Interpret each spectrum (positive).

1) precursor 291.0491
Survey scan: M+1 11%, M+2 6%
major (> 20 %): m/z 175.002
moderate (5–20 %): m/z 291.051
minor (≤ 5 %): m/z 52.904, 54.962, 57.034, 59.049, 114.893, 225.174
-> Ranked ion formulas (unconfirmed): C8H12N4O6P+ 0.38. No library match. RT = 174 s CE 35.

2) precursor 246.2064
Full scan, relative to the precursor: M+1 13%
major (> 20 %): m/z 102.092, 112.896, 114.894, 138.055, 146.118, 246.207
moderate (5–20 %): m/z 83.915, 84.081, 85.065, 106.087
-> Ion C13H28NO3+, likely [M+H]+ of C13H27NO3; structure open. RT = 175 s CE 35.
Chance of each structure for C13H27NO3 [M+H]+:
- CC1(C)CC(O)CC(C)(C)N1CCOCCO (in silico): 0.14
- CC1(C)CC(OCCO)CC(C)(C)N1CCO: 0.06
- CC1(C)CC(O)CC(C)(C)N1C(C)(O)CCO: 0.04
- not listed: 0.76
Peaks:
- 84.081 C5H10N+
- 85.065 C5H9O+
- 102.092 C5H12NO+
- 106.087 C4H12NO2+
- 146.118 C7H16NO2+
- 246.207 C13H28NO3+ precursor

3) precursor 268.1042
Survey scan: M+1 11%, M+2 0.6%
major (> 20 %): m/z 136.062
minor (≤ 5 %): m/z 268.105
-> Ion formula C10H14N5O4+; adduct and structure open. This scan alone may not settle the call. RT = 176 s CE 35.
Chance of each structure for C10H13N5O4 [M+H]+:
- Adenosine, Nc1ncnc2c1ncn2C1OC(CO)C(O)C1O: 0.31
- 2-(hydroxymethyl)-5-(2-imino-1H-purin-9-yl)oxolane-3,4-diol, N=c1nc2c(c[nH]1)ncn2C1OC(CO)C(O)C1O: 0.06
- not listed: 0.63
Peaks:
- 136.062 C5H6N5+
- 268.105 C10H14N5O4+ precursor

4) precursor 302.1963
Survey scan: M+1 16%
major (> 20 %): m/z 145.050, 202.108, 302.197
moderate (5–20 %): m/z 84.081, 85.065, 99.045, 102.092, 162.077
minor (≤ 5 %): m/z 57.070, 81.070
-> [M+H]+ of C15H27NO5, probably CC1(C)CC(O)CC(C)(C)N1CCOC(=O)CCC(=O)O. RT = 177 s CE 35.
Chance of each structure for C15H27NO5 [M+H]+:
- CC1(C)CC(O)CC(C)(C)N1CCOC(=O)CCC(=O)O: 0.72
- not listed: 0.28
Peaks:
- 57.070 C4H9+
- 81.070 C6H9+
- 84.081 C5H10N+ tetrahydropyridinium (piperidine type)
- 85.065 C5H9O+
- 99.045 C5H7O2+
- 102.092 C5H12NO+
- 145.050 C6H9O4+ (piece *CCOC(=O)CCC(=O)O)
- 162.077 C6H12NO4+
- 202.108 C9H16NO4+
- 302.197 C15H28NO5+ precursor

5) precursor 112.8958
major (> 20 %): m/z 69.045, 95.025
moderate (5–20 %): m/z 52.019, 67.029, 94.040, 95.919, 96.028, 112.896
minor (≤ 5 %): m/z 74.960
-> No formula scored well. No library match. RT = 177 s CE 35.

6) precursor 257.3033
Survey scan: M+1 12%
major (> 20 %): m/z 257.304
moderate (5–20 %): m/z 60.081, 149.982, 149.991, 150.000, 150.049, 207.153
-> Tentative composition C17H38N+. What was isolated is the M+1 isotope of that ion. RT = 177 s CE 35.

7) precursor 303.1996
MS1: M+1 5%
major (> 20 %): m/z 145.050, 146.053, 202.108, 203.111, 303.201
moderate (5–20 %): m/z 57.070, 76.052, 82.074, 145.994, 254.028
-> Ion formula C15H28NO5+; adduct and structure open. What was isolated is the M+1 isotope of that ion. RT = 178 s CE 35.

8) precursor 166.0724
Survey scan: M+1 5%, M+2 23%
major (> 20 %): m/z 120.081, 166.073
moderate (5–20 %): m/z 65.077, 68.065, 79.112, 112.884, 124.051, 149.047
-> Ion formula C6H8N5O+; adduct and structure open. This scan alone may not settle the call. RT = 179 s CE 35.

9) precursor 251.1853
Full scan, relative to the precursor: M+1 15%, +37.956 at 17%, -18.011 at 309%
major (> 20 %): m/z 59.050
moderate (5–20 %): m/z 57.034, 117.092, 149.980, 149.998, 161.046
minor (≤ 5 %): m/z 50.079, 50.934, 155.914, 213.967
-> [M+H]+ of C12H26O5; best candidate, uncertain: Tetrapropylene glycol, CC(O)COC(C)COC(C)COC(C)CO. Likely class: Organooxygen compounds. RT = 179 s CE 35.
Chance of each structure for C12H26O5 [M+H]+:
- Tetrapropylene glycol, CC(O)COC(C)COC(C)COC(C)CO: 0.51
- CC(O)COC(C)COCC(C)OCC(C)O: 0.06
- 1-[2-[2-(2-hydroxypropoxy)propoxy]propoxy]propan-2-ol, CC(O)COCC(C)OCC(C)OCC(C)O: 0.05
- CC(O)COCC(C)OC(C)COCC(C)O: 0.05
- 3-[3-[3-(3-hydroxypropoxy)propoxy]propoxy]propan-1-ol, OCCCOCCCOCCCOCCCO: 0.05
- not listed: 0.28
Peaks:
- 57.034 C3H5O+
- 59.050 C3H7O+
- 117.092 C6H13O2+

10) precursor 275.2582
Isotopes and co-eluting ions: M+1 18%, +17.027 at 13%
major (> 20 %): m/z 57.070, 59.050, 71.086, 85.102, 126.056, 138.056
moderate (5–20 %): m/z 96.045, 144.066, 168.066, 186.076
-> Ion C16H35O3+, likely [M+H]+ of C16H34O3; structure open. RT = 179 s CE 35.
Chance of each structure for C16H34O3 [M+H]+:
- 1-(1-decoxypropan-2-yloxy)propan-2-ol, CCCCCCCCCCOCC(C)OCC(C)O: 0.34
- 2-(2-decoxypropoxy)propan-1-ol, CCCCCCCCCCOC(C)COC(C)CO: 0.06
- not listed: 0.60
Peaks:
- 57.070 C4H9+
- 59.050 C3H7O+
- 71.086 C5H11+
- 85.102 C6H13+

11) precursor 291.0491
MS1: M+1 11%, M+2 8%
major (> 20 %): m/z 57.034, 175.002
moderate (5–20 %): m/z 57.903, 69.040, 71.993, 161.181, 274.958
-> Tentative composition C10H12KN4O4+. RT = 180 s CE 35.
Chance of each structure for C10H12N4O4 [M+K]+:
- Deoxyinosine, O=c1[nH]cnc2c1ncn2C1CC(O)C(CO)O1: 0.19
- not listed: 0.81
Peaks:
- 57.034 C3H5O+

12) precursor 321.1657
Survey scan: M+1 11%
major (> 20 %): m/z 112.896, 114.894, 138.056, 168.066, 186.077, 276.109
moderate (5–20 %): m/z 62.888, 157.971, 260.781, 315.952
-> Neutral losses: C2H7N to 276.109. No formula scored well. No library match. RT = 180 s CE 35.

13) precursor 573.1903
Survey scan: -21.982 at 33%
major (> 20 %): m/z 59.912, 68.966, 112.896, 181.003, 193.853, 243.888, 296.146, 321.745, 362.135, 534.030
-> Ion formula C22H34N2NaO14+; adduct and structure open. Another ion of the same compound would help confirm this. Some main peaks are unassigned, so the spectrum may be mixed. RT = 180 s CE 35.

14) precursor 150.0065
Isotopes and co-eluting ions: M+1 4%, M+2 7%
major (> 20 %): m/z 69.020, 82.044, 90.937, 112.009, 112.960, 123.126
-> Ion formula C4H5KN3O+; adduct and structure open. Another ion of the same compound would help confirm this. Some main peaks are unassigned, so the spectrum may be mixed. RT = 180 s CE 35.

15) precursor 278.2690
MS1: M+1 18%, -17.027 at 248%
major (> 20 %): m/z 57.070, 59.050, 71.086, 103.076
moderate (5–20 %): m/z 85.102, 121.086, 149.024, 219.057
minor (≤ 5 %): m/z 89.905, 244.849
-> Tentatively 1-[2-(2-methoxyethoxy)ethoxy]decane, CCCCCCCCCCOCCOCCOC or a related isomer (C15H32O3, [M+NH4]+). Likely class: Organooxygen compounds. RT = 180 s CE 35.
Chance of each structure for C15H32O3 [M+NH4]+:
- 1-[2-(2-methoxyethoxy)ethoxy]decane, CCCCCCCCCCOCCOCCOC: 0.52
- 2-(1-decoxypropan-2-yloxy)ethanol, CCCCCCCCCCOCC(C)OCCO: 0.04
- not listed: 0.44
Peaks:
- 57.070 C4H9+
- 59.050 C3H7O+
- 71.086 C5H11+
- 85.102 C6H13+
- 103.076 C5H11O2+
- 121.086 C5H13O3+

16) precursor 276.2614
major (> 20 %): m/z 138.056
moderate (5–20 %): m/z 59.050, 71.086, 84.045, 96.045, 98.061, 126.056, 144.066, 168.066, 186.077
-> Ion formula C16H35O3+; adduct and structure open. What was isolated is the M+1 isotope of that ion. The spectrum may be mixed. RT = 180 s CE 35.

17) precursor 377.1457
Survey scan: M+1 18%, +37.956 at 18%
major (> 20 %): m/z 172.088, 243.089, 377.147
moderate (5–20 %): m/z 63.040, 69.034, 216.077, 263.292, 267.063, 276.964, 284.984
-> [M+H]+ of C17H20N4O6, probably Riboflavin, Cc1cc2nc3c(=O)[nH]c(=O)nc-3n(CC(O)C(O)C(O)CO)c2cc1C. Likely class: Pteridines and derivatives. RT = 180 s CE 35.
Chance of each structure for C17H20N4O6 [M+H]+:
- Riboflavin, Cc1cc2nc3c(=O)[nH]c(=O)nc-3n(CC(O)C(O)C(O)CO)c2cc1C: 0.75
- Cc1cc2nc3[nH]c(=O)n(CC(O)C(O)C(O)CO)c(=O)c3nc2cc1C: 0.06
- Cc1cc2nc(-c3nnco3)c(=O)n(CC(O)C(O)C(O)CO)c2cc1C: 0.04
- Cc1cccc2c1nc1c(=O)n(C)c(=O)nc-1n2CC(O)C(O)C(O)CO: 0.04
- not listed: 0.11
Peaks:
- 69.034 C4H5O+
- 172.088 C10H10N3+
- 216.077 C11H10N3O2+
- 243.089 C12H11N4O2+ (piece *n1c2nc(=O)[nH]c(=O)c-2nc2cc(C)c(C)cc21)
- 267.063 C11H11N2O6+
- 377.147 C17H21N4O6+ precursor

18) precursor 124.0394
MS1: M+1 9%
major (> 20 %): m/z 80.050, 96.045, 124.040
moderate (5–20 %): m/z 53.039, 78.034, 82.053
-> [M+H]+ of C6H5NO2; best candidate, uncertain: nicotinic acid, O=C(O)c1cccnc1. RT = 181 s CE 35.
Chance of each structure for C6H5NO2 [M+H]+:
- nicotinic acid, O=C(O)c1cccnc1: 0.63
- Isonicotinic acid, O=C(O)c1ccncc1: 0.04
- not listed: 0.33
Peaks:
- 53.039 C4H5+
- 78.034 C5H4N+
- 80.050 C5H6N+
- 96.045 C5H6NO+
- 124.040 C6H6NO2+ precursor

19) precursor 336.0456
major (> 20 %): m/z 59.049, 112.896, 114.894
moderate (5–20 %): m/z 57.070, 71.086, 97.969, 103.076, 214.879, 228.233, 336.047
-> Tentative composition C11H16KNNaO7+. Another ion of the same compound would help confirm this. Some main peaks are unassigned, so the spectrum may be mixed. The spectrum may be mixed. RT = 181 s CE 35.

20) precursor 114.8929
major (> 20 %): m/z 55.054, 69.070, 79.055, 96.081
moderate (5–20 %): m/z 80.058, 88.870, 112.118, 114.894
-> No formula scored well. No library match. RT = 181 s CE 35.

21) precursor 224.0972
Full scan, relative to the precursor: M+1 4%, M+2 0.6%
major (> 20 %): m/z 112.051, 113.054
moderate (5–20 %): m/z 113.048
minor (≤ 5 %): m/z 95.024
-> Ion formula C8H11N6O2+; adduct and structure open. What was isolated is the M+1 isotope of that ion. RT = 181 s CE 35.

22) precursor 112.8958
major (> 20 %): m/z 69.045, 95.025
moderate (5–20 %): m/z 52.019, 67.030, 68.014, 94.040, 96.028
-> No formula scored well. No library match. The spectrum may be mixed. RT = 181 s CE 35.

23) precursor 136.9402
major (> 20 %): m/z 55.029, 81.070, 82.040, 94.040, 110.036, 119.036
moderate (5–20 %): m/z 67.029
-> No formula scored well. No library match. The spectrum may be mixed. RT = 182 s CE 35.

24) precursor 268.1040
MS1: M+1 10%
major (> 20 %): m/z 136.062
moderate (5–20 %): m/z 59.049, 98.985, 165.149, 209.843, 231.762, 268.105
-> Tentative composition C10H14N5O4+. RT = 182 s CE 35.
Chance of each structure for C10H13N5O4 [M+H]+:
- 2-(hydroxymethyl)-5-(2-imino-1H-purin-9-yl)oxolane-3,4-diol, N=c1nc2c(c[nH]1)ncn2C1OC(CO)C(O)C1O: 0.13
- Adenosine, Nc1ncnc2c1ncn2C1OC(CO)C(O)C1O: 0.06
- 2-(6-aminopurin-9-yl)-5-methoxyoxolane-3,4-diol, COC1OC(n2cnc3c(N)ncnc32)C(O)C1O: 0.03
- not listed: 0.78
Peaks:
- 59.049 C3H7O+
- 136.062 C5H6N5+
- 268.105 C10H14N5O4+ precursor

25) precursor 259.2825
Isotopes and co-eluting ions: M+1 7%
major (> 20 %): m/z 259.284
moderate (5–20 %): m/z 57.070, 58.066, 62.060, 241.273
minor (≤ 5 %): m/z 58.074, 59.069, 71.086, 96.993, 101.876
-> Ion formula C16H36NO+; adduct and structure open. What was isolated is the M+1 isotope of that ion. RT = 182 s CE 35.

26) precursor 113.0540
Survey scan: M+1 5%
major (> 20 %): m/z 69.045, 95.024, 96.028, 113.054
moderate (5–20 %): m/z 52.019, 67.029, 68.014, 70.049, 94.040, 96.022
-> [M+H]+ of C4H5N3O, probably Cytosine, N=c1ccnc(O)[nH]1. What was isolated is the M+1 isotope of that ion. RT = 183 s CE 35.

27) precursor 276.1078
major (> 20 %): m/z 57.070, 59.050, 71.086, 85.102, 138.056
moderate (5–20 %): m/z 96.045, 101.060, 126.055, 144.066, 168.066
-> Tentative composition C11H18NO7+. The spectrum may be mixed. RT = 184 s CE 35.
Chance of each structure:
- CC(O)=NC1C2OCC(O2)C(O)C1OC(C)C(=O)O as [M+H]+: 0.24
- N-Acetylmuramic Acid, CC(=O)NC1C(O)OC(CO)C(O)C1OC(C)C(=O)O as [M+H-H2O]+: 0.21
- C=CC(=O)N(C(C)=O)C1C(O)OC(CO)C(O)C1O as [M+H]+: 0.04
- not listed: 0.51
Peaks:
- 57.070 C4H9+
- 59.050 C3H7O+
- 71.086 C5H11+
- 85.102 C6H13+
- 96.045 C5H6NO+
- 101.060 C5H9O2+
- 126.055 C6H8NO2+
- 138.056 C7H8NO2+
- 144.066 C6H10NO3+
- 168.066 C8H10NO3+

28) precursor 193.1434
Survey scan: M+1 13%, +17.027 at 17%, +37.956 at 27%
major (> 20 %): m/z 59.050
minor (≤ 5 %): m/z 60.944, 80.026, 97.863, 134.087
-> Tentative composition C9H21O4+. RT = 184 s CE 35.
Peaks:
- 59.050 C3H7O+

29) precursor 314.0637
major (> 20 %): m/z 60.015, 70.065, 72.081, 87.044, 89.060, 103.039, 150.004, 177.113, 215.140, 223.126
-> Tentative composition C11H17KNO7+. Another ion of the same compound would help confirm this. The spectrum may be mixed. RT = 184 s CE 35.
Peaks:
- 70.065 C4H8N+
- 72.081 C4H10N+
- 87.044 C4H7O2+
- 89.060 C4H9O2+
- 103.039 C4H7O3+
- 150.004 C3H4NO6+
- 177.113 C8H17O4+

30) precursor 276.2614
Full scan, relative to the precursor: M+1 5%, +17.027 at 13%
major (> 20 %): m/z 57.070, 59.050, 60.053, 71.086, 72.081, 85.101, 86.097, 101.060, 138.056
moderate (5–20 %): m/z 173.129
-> No formula scored well. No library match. RT = 185 s CE 35.

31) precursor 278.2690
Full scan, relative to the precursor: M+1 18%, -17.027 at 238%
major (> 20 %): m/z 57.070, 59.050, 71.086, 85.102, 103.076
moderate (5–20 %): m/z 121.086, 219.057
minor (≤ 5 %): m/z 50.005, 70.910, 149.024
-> Tentatively 1-[2-(2-methoxyethoxy)ethoxy]decane, CCCCCCCCCCOCCOCCOC or a related isomer (C15H32O3, [M+NH4]+). Likely class: Organooxygen compounds. RT = 185 s CE 35.
Chance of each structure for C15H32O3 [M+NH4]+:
- 1-[2-(2-methoxyethoxy)ethoxy]decane, CCCCCCCCCCOCCOCCOC: 0.52
- 2-(1-decoxypropan-2-yloxy)ethanol, CCCCCCCCCCOCC(C)OCCO: 0.04
- not listed: 0.44
Peaks:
- 57.070 C4H9+
- 59.050 C3H7O+
- 71.086 C5H11+
- 85.102 C6H13+
- 103.076 C5H11O2+
- 121.086 C5H13O3+

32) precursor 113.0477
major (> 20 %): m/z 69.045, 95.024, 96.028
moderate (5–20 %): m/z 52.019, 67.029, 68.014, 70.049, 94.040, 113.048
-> No formula scored well. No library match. The spectrum may be mixed. RT = 185 s CE 35.

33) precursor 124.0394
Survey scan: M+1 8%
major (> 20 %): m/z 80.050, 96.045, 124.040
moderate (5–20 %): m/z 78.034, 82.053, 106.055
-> [M+H]+ of C6H5NO2; best candidate, uncertain: nicotinic acid, O=C(O)c1cccnc1. Likely class: Pyridines and derivatives. RT = 186 s CE 35.
Chance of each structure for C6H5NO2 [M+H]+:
- nicotinic acid, O=C(O)c1cccnc1: 0.58
- Isonicotinic acid, O=C(O)c1ccncc1: 0.17
- not listed: 0.25
Peaks:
- 78.034 C5H4N+
- 80.050 C5H6N+
- 96.045 C5H6NO+
- 124.040 C6H6NO2+ precursor

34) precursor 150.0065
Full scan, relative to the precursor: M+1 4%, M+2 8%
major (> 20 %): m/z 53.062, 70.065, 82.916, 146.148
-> Ion formula C4H5KN3O+; adduct and structure open. Another ion of the same compound would help confirm this. Some main peaks are unassigned, so the spectrum may be mixed. RT = 188 s CE 35.

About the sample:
Organism or sample type: Vibrio cholerae
Acquired on: Thermo Fusion Orbitrap
Strain: N16961 background
Method: hilic pos
Material: bacterial cells
Sample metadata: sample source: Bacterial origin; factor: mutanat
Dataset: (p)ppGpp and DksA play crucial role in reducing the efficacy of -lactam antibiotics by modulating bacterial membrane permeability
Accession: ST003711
